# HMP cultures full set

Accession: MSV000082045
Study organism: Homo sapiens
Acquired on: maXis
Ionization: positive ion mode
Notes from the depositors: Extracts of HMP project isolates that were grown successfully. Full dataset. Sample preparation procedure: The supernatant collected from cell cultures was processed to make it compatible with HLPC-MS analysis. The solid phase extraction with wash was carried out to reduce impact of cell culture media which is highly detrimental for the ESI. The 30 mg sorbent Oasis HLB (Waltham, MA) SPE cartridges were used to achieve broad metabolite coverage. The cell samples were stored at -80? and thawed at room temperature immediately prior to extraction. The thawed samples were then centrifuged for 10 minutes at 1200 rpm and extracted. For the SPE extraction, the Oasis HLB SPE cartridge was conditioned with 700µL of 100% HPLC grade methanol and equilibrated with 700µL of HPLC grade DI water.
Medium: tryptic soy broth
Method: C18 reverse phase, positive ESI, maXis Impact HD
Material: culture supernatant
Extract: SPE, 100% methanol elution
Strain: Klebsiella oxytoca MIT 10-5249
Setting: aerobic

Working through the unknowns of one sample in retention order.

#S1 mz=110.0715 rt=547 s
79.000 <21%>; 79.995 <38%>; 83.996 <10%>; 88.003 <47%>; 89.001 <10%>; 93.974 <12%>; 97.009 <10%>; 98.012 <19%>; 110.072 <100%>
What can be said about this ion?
Ion formula probably C5H8N3+. Some main peaks are unassigned, so the spectrum may be mixed.

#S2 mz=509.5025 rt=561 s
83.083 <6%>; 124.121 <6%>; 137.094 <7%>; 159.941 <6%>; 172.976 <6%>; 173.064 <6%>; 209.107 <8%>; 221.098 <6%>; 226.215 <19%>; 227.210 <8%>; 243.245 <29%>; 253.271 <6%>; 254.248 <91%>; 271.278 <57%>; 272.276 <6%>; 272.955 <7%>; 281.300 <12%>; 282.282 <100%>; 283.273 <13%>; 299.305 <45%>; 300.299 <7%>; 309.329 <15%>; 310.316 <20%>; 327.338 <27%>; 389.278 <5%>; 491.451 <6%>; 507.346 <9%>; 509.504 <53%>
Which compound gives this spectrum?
Ion formula probably C32H65N2O2+.

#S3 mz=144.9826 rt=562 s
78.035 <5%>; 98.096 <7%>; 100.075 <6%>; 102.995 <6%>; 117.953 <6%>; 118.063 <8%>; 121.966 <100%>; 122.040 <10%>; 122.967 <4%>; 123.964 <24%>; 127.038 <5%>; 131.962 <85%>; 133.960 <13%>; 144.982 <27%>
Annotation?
Likely inorganic or metal-containing ion.
